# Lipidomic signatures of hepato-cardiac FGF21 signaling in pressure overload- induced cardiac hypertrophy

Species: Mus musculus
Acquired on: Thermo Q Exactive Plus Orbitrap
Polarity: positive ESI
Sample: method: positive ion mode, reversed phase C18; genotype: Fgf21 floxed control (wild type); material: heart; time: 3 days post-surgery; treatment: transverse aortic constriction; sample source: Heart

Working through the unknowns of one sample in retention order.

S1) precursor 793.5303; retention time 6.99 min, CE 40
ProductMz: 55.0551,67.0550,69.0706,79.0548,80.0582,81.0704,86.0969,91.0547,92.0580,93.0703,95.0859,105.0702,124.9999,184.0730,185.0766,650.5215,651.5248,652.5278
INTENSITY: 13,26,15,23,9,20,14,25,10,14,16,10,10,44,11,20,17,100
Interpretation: Small ions: 105.0702 C8H9+, 95.0859 C7H11+, 93.0703 C7H9+, 91.0547 C7H7+, 86.0969 C5H12N+, 81.0704 C6H9+, 79.0548 C6H7+, 69.0706 C5H9+, 67.0550 C5H7+, 55.0551 C4H7+. Commonly read as 91.0547 (benzyl or tropylium), though other structures fit. No confident formula. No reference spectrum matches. The spectrum may be mixed.

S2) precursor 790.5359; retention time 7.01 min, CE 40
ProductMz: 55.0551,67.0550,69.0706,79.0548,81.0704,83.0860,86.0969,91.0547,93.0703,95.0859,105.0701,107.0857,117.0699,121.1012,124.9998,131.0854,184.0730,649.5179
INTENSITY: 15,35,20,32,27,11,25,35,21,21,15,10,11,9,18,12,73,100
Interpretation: The ion is C45H77NO8P+. Likely class: Glycerophospholipids.
Annotated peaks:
m/z 55.0551 C4H7+
m/z 67.0550 C5H7+
m/z 69.0706 C5H9+
m/z 79.0548 C6H7+
m/z 81.0704 C6H9+
m/z 83.0860 C6H11+
m/z 86.0969 C5H12N+
m/z 91.0547 C7H7+
m/z 93.0703 C7H9+
m/z 95.0859 C7H11+
m/z 105.0701 C8H9+
m/z 107.0857 C8H11+
m/z 117.0699 C9H9+
m/z 121.1012 C9H13+
m/z 124.9998 C2H6O4P+
m/z 131.0854 C10H11+
m/z 184.0730 C5H15NO4P+

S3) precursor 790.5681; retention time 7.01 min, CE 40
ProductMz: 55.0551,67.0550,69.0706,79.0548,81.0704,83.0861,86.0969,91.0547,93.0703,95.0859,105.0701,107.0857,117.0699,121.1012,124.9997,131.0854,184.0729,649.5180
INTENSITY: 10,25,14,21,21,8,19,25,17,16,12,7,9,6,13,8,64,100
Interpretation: Probably PC O-36:4, C44H82NO7P, as [M+Na]+. This ion alone may not settle the call. The spectrum may be mixed.
Annotated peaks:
m/z 55.0551 C4H7+
m/z 67.0550 C5H7+
m/z 69.0706 C5H9+
m/z 79.0548 C6H7+
m/z 81.0704 C6H9+
m/z 83.0861 C6H11+
m/z 86.0969 C5H12N+
m/z 91.0547 C7H7+
m/z 93.0703 C7H9+
m/z 95.0859 C7H11+
m/z 105.0701 C8H9+
m/z 107.0857 C8H11+
m/z 117.0699 C9H9+
m/z 121.1012 C9H13+
m/z 131.0854 C10H11+

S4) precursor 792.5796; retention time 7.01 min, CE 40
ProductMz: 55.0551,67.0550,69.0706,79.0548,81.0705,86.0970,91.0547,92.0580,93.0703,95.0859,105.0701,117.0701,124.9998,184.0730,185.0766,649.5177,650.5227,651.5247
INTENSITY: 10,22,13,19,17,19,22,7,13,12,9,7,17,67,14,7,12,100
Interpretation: Small ions: 117.0701 C9H9+, 105.0701 C8H9+, 95.0859 C7H11+, 93.0703 C7H9+, 91.0547 C7H7+, 86.0970 C5H12N+, 81.0705 C6H9+, 79.0548 C6H7+, 69.0706 C5H9+, 67.0550 C5H7+, 55.0551 C4H7+. Commonly read as 91.0547 (benzyl or tropylium), though other structures fit. No confident formula. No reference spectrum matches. The spectrum may be mixed.

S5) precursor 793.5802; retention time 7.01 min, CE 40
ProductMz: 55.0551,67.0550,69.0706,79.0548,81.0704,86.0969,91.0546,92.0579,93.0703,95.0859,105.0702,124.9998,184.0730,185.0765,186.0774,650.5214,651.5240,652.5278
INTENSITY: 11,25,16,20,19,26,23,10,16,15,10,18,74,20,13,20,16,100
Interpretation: Small ions: 105.0702 C8H9+, 95.0859 C7H11+, 93.0703 C7H9+, 91.0546 C7H7+, 86.0969 C5H12N+, 81.0704 C6H9+, 79.0548 C6H7+, 69.0706 C5H9+, 67.0550 C5H7+, 55.0551 C4H7+. Commonly read as 91.0546 (benzyl or tropylium), though other structures fit. No confident formula. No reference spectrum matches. The spectrum may be mixed.

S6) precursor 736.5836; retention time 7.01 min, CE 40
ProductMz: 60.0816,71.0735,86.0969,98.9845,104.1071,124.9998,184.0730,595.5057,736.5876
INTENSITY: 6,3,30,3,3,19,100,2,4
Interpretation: Tentatively the lipid PC O-32:0;O (C40H82NO8P, [M+H]+).
Annotated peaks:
m/z 60.0816 C3H10N+
m/z 86.0969 C5H12N+
m/z 124.9998 C2H6O4P+
m/z 184.0730 C5H15NO4P+
m/z 736.5876 precursor

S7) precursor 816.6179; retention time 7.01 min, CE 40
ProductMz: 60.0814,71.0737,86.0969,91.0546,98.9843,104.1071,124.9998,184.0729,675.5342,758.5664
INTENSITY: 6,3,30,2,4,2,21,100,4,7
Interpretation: Small ions: 86.0969 C5H12N+, 60.0814 C3H10N+. No confident formula. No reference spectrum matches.

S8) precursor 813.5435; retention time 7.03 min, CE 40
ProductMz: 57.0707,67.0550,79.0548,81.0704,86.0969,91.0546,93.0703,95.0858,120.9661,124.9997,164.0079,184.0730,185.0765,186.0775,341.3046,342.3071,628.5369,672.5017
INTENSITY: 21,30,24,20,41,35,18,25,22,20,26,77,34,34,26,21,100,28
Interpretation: Probably PS 38:4, C44H78NO10P, as [M+H]+. The selected precursor is its M+1 isotope peak. The spectrum may be mixed.

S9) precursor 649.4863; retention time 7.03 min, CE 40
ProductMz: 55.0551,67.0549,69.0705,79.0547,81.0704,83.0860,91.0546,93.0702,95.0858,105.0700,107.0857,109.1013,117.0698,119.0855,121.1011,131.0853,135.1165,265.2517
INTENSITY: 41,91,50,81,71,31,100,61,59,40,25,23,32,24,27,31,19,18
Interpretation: Small ions: 135.1165 C10H15+, 131.0853 C10H11+, 121.1011 C9H13+, 119.0855 C9H11+, 117.0698 C9H9+, 109.1013 C8H13+, 107.0857 C8H11+, 105.0700 C8H9+, 95.0858 C7H11+, 93.0702 C7H9+, 91.0546 C7H7+, 83.0860 C6H11+, 81.0704 C6H9+, 79.0547 C6H7+, 69.0705 C5H9+, 67.0549 C5H7+, 55.0551 C4H7+. Commonly read as 91.0546 (benzyl or tropylium), though other structures fit. Formula candidates: C35H69O10+ (score 0.47, explains 100%). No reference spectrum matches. The spectrum may be mixed.

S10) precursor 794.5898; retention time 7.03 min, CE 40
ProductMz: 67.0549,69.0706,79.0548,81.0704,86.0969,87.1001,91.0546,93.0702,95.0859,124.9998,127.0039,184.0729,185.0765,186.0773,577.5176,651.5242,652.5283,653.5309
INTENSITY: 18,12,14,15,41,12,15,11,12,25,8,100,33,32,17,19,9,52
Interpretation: Small ions: 127.0039 C5H3O4+, 95.0859 C7H11+, 93.0702 C7H9+, 91.0546 C7H7+, 86.0969 C5H12N+, 81.0704 C6H9+, 79.0548 C6H7+, 69.0706 C5H9+, 67.0549 C5H7+. No confident formula. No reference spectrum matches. The spectrum may be mixed.

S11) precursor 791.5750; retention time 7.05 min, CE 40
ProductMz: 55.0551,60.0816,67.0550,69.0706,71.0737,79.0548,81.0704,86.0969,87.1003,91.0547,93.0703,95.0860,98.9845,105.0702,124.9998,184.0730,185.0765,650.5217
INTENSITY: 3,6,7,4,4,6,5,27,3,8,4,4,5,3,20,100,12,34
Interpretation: Probably PC O-38:7, C46H80NO7P, as [M+H]+. The selected precursor is its M+1 isotope peak. The spectrum may be mixed.

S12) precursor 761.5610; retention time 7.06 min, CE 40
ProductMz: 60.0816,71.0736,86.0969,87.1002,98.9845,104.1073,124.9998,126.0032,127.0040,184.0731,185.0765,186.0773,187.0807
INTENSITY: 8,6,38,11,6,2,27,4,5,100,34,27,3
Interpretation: Small ions: 86.0969 C5H12N+, 60.0816 C3H10N+. No confident formula. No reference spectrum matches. The spectrum may be mixed.

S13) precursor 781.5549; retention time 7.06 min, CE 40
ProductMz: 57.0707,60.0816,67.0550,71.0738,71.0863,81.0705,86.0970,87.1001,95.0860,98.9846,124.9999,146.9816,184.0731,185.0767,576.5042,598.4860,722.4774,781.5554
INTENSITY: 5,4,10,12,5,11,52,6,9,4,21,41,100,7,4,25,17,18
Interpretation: Best ion formula, uncertain: C42H80NNaO8P+. Likely class: Glycerophospholipids. The selected precursor is its M+1 isotope peak.

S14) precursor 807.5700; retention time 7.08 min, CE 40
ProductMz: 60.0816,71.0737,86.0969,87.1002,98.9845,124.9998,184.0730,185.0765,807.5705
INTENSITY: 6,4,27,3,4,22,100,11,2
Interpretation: Lipid PC 38:6 (C46H80NO8P, [M+H]+); chains and positions are not fixed. The selected precursor is its M+1 isotope peak.

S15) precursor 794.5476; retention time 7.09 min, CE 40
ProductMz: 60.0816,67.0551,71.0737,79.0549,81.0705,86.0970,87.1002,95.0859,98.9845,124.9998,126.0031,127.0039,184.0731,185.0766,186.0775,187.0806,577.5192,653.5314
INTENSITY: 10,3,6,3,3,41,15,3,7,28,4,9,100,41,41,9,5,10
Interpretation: Small ions: 127.0039 C5H3O4+, 86.0970 C5H12N+, 60.0816 C3H10N+. No confident formula. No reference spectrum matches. The spectrum may be mixed.

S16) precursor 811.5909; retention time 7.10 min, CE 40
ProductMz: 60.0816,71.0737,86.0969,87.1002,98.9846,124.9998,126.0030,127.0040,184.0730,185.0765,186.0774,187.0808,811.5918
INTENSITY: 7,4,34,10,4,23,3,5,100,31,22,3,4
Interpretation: Best ion formula, uncertain: C43H85N2NaO8P+. This ion alone may not settle the call.
Annotated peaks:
m/z 60.0816 C3H10N+
m/z 86.0969 C5H12N+
m/z 811.5918 precursor

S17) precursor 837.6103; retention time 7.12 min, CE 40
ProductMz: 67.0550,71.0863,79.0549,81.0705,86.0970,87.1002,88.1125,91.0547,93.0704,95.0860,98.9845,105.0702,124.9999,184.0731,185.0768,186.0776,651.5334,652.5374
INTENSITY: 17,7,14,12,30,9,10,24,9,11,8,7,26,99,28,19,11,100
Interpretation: Best ion formula, uncertain: C47H86N2O8P+. The spectrum may be mixed.
Annotated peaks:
m/z 67.0550 C5H7+
m/z 71.0863 C5H11+
m/z 79.0549 C6H7+
m/z 81.0705 C6H9+
m/z 86.0970 C5H12N+
m/z 88.1125 C5H14N+
m/z 91.0547 C7H7+
m/z 93.0704 C7H9+
m/z 95.0860 C7H11+
m/z 98.9845 H4O4P+
m/z 105.0702 C8H9+
m/z 124.9999 C2H6O4P+
m/z 184.0731 C5H15NO4P+

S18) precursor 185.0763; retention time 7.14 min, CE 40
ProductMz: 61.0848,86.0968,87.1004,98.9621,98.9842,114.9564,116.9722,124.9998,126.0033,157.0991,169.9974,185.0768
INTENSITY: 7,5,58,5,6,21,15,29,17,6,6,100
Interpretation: The ion is C5H15NO4P+. The selected precursor is its M+1 isotope peak.

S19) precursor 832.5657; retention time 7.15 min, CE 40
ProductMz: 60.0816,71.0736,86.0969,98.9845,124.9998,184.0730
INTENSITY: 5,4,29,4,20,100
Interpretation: Best ion formula, uncertain: C44H83NO11P+. The spectrum may be mixed.
Annotated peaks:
m/z 60.0816 C3H10N+
m/z 86.0969 C5H12N+
m/z 124.9998 C2H6O4P+
m/z 184.0730 C5H15NO4P+

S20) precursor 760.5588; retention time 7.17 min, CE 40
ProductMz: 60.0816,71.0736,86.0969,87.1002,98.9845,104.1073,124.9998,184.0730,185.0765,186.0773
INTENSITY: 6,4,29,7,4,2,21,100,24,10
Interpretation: Best ion formula, uncertain: C40H79N3O8P+. This ion alone may not settle the call. The spectrum may be mixed.
Annotated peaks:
m/z 60.0816 C3H10N+
m/z 86.0969 C5H12N+
m/z 98.9845 H4O4P+
m/z 124.9998 C2H6O4P+

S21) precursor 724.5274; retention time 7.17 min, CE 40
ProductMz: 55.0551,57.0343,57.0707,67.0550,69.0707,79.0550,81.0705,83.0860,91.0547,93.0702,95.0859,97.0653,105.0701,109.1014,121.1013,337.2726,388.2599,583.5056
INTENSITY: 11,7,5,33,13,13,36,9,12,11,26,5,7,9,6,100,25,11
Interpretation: Probably PE O-36:5, C41H74NO7P, as [M+H]+.
Annotated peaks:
m/z 55.0551 C4H7+
m/z 57.0343 C3H5O+
m/z 57.0707 C4H9+
m/z 67.0550 C5H7+
m/z 69.0707 C5H9+
m/z 79.0550 C6H7+
m/z 81.0705 C6H9+
m/z 83.0860 C6H11+
m/z 91.0547 C7H7+
m/z 93.0702 C7H9+
m/z 95.0859 C7H11+
m/z 97.0653 C6H9O+
m/z 105.0701 C8H9+
m/z 109.1014 C8H13+
m/z 121.1013 C9H13+
m/z 337.2726 C21H37O3+
m/z 388.2599 C20H39NO4P+

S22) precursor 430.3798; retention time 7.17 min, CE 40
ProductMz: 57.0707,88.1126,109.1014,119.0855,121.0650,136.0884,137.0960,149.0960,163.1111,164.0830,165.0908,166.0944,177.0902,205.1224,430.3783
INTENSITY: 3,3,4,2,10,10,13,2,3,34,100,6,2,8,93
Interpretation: Formula candidates: C27H48N3O+ (score 0.18, explains 88%). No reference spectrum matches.

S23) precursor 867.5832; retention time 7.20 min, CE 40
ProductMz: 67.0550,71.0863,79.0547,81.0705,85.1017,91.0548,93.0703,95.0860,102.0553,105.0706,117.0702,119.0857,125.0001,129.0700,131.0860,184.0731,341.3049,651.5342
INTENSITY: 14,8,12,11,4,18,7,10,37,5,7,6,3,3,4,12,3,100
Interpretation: Best ion formula, uncertain: C47H84N2O10P+. This ion alone may not settle the call.
Annotated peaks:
m/z 67.0550 C5H7+
m/z 71.0863 C5H11+
m/z 79.0547 C6H7+
m/z 81.0705 C6H9+
m/z 85.1017 C6H13+
m/z 91.0548 C7H7+
m/z 93.0703 C7H9+
m/z 95.0860 C7H11+
m/z 102.0553 C4H8NO2+
m/z 105.0706 C8H9+
m/z 117.0702 C9H9+
m/z 119.0857 C9H11+
m/z 131.0860 C10H11+
m/z 184.0731 C5H15NO4P+

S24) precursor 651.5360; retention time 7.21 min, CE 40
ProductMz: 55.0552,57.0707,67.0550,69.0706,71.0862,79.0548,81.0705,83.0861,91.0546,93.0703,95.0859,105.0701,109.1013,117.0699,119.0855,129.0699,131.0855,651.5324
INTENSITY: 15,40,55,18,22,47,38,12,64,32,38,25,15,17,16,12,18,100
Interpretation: Best ion formula, uncertain: C43H71O4+.
Annotated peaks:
m/z 55.0552 C4H7+
m/z 57.0707 C4H9+
m/z 67.0550 C5H7+
m/z 69.0706 C5H9+
m/z 71.0862 C5H11+
m/z 79.0548 C6H7+
m/z 81.0705 C6H9+
m/z 83.0861 C6H11+
m/z 91.0546 C7H7+
m/z 93.0703 C7H9+
m/z 95.0859 C7H11+
m/z 105.0701 C8H9+
m/z 109.1013 C8H13+
m/z 117.0699 C9H9+
m/z 119.0855 C9H11+
m/z 129.0699 C10H9+
m/z 131.0855 C10H11+
m/z 651.5324 precursor

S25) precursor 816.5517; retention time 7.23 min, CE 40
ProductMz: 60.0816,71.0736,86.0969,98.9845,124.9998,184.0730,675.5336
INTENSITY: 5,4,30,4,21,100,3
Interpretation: Small ions: 86.0969 C5H12N+, 60.0816 C3H10N+. No confident formula. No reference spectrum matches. The spectrum may be mixed.
